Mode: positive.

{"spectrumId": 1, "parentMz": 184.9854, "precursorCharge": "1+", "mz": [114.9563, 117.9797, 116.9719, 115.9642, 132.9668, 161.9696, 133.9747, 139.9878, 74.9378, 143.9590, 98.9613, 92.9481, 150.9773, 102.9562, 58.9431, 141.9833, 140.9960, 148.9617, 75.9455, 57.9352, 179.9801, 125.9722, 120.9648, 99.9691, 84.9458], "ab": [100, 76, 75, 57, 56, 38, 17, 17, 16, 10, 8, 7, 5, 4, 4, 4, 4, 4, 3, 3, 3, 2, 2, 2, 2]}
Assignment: Likely inorganic or metal-containing ion. Estimated probability 0.80. Retention time: 381 s.

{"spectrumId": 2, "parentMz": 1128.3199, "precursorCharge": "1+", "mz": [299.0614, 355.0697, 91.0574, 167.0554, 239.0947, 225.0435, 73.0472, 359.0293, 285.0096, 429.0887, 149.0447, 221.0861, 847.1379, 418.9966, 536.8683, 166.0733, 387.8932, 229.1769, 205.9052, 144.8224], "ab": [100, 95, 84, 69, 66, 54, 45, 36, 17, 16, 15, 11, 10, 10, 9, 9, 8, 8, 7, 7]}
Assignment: Likely siloxane background ion. Estimated probability 0.95. Retention time: 377 s.

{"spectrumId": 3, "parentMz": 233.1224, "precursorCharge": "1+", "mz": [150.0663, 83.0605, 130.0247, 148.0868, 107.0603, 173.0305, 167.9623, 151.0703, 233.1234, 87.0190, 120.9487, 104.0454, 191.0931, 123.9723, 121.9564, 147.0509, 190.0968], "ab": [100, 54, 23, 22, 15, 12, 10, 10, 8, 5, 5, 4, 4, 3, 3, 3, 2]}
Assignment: Likely formula C11H13N5O ([M+H]+, ion C11H14N5O+). The selected precursor is its M+1 isotope peak. Estimated probability 0.78. Retention time: 375 s.

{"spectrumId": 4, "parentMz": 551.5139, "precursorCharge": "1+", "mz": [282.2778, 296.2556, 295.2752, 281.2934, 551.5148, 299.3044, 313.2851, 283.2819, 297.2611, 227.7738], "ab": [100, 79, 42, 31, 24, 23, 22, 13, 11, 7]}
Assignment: Ion formula probably C34H67N2O3+. Estimated probability 0.84. Retention time: 372 s.
Fragment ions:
  281.2934 C18H37N2+
  282.2778 C18H36NO+
  295.2752 C18H35N2O+
  299.3044 C18H39N2O+
  313.2851 C18H37N2O2+
  551.5148 C34H67N2O3+ (precursor)

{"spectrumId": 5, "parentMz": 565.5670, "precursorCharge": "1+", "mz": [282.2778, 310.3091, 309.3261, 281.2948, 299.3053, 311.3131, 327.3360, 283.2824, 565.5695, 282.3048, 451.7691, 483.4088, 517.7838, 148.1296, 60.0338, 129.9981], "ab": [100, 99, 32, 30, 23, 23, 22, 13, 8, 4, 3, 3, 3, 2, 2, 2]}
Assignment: Likely N-[2-(hexadecanoylamino)ethyl]octadecanamide, CCCCCCCCCCCCCCCCCC(=O)NCCNC(=O)CCCCCCCCCCCCCCC or a close isomer (C36H72N2O2, [M+H]+). Likely class: Fatty Acyls. Estimated probability 0.73. Retention time: 369 s.
Fragment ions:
  281.2948 C18H37N2+
  282.2778 C18H36NO+
  299.3053 C18H39N2O+
  309.3261 C20H41N2+
  310.3091 C20H40NO+
  327.3360 C20H43N2O+
  565.5695 C36H73N2O2+ (precursor)
Ranked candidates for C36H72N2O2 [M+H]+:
  N-[2-(hexadecanoylamino)ethyl]octadecanamide, CCCCCCCCCCCCCCCCCC(=O)NCCNC(=O)CCCCCCCCCCCCCCC: 73%
  other: 27%

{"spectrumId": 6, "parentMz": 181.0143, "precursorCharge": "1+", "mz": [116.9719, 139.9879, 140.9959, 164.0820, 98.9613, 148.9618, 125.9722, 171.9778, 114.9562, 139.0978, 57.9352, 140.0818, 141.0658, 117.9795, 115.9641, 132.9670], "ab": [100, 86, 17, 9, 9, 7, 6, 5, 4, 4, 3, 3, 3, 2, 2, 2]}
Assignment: Likely inorganic or metal-containing ion. Estimated probability 0.80. Retention time: 368 s.

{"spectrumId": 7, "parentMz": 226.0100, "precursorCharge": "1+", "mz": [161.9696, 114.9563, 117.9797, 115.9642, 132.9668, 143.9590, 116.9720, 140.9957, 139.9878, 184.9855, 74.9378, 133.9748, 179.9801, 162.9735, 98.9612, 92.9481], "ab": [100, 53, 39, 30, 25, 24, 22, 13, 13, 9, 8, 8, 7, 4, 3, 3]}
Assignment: Likely inorganic or metal-containing ion. Estimated probability 0.80. Retention time: 378 s.

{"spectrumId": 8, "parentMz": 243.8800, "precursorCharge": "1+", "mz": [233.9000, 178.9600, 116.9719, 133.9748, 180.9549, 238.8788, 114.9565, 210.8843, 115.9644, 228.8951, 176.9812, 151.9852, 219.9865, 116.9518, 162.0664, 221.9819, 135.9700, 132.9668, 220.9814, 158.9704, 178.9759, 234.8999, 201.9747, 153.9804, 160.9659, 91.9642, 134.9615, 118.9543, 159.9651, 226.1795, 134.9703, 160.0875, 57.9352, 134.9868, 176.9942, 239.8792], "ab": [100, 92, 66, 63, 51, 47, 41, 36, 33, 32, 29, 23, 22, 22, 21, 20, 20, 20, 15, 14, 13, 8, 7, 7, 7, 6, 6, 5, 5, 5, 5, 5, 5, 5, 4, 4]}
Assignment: Likely inorganic or metal-containing ion. Estimated probability 0.80. Retention time: 369 s.

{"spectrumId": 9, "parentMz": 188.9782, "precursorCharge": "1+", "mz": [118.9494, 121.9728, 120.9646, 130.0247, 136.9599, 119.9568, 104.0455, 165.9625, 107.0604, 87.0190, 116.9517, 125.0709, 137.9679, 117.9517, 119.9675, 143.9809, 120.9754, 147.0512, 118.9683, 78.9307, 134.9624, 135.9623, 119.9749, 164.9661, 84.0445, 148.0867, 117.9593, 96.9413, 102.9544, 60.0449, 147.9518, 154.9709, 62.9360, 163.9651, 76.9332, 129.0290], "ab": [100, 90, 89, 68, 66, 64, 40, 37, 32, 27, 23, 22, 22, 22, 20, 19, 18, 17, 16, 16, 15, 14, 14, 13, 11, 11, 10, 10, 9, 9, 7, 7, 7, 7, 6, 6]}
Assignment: Likely inorganic or metal-containing ion. A better scan would help confirm this. Estimated probability 0.78. Retention time: 380 s.

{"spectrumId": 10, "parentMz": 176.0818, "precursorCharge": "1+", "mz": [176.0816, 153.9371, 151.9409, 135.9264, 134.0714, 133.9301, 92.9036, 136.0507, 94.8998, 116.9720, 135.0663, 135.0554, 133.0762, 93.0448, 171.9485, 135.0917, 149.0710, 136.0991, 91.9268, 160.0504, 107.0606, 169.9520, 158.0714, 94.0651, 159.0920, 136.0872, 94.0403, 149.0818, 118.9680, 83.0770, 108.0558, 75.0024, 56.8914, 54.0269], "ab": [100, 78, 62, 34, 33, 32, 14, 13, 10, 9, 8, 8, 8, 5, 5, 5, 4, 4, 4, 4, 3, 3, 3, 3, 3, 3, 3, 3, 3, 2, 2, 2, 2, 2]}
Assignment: Ion formula probably C9H10N3O+. Much of the strong signal is not assigned to this ion. Retention time: 362 s.

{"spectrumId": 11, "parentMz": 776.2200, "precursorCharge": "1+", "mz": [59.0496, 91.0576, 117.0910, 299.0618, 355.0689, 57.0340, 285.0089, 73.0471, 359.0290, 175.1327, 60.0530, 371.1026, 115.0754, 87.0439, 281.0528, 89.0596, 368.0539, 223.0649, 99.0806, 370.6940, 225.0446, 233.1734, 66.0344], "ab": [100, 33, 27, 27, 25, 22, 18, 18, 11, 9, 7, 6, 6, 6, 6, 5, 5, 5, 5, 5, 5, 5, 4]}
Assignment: Likely siloxane background ion. Estimated probability 0.95. Retention time: 374 s.

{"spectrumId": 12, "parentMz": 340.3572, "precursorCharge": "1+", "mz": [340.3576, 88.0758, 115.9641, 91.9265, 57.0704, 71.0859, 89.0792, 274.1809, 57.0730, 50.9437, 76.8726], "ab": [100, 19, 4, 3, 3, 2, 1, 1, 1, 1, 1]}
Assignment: Composition C22H46NO+; not identified further. A better scan would help confirm this. Estimated probability 0.97. Retention time: 370 s.
Fragment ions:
  57.0704 C4H9+
  71.0859 C5H11+
  88.0758 C4H10NO+
  340.3576 C22H46NO+ (precursor)
Ranked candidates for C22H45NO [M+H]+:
  Docosanamide, CCCCCCCCCCCCCCCCCCCCCC(N)=O: 20%
  4-octadecylmorpholine, CCCCCCCCCCCCCCCCCCN1CCOCC1: 8%
  4-(16-methylheptadecyl)morpholine, CC(C)CCCCCCCCCCCCCCCN1CCOCC1: 5%
  2-methyl-N-octadecylpropanamide, CCCCCCCCCCCCCCCCCCNC(=O)C(C)C: 5%
  N-octadecylbutanamide, CCCCCCCCCCCCCCCCCCNC(=O)CCC: 4%
  other: 58%

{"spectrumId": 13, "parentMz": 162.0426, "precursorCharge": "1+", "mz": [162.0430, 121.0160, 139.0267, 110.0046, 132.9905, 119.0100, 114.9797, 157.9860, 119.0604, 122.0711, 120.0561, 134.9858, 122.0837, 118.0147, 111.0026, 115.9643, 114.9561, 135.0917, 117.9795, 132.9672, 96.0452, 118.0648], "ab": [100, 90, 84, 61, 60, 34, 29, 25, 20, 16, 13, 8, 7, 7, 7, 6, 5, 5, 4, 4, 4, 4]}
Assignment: Not annotated. Retention time: 372 s.

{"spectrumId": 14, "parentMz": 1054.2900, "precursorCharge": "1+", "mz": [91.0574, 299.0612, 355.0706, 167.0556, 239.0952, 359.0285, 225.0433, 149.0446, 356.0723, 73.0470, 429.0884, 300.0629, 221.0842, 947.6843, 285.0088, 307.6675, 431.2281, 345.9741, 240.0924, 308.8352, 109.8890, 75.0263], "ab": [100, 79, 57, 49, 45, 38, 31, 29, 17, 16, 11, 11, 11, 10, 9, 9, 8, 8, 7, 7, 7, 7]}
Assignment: Likely siloxane background ion. Estimated probability 0.95. Retention time: 370 s.

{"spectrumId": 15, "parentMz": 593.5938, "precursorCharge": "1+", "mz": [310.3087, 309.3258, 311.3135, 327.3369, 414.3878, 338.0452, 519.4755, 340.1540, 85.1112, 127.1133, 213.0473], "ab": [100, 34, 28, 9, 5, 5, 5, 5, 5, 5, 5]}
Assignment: Ranked ion formulas (unconfirmed): C38H77N2O2+ (score 0.33, explains 47%). Retention time: 381 s.

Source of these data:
Organism: Mus musculus
Acquired on: Q Exactive
Preparation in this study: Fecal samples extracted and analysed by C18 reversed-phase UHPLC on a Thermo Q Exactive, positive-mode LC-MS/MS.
Treatment: sleep disruption
Strain: C57BL/6N
Time: day 4 of sleep disruption
Latitude and longitude as deposited: 42.06 N, 87.67 W
Material: feces
Medium: high-fat diet
Method: C18 RP UHPLC, Q Exactive, positive mode
Title: ONR MouseStudy
Tags: Sleep Disruption
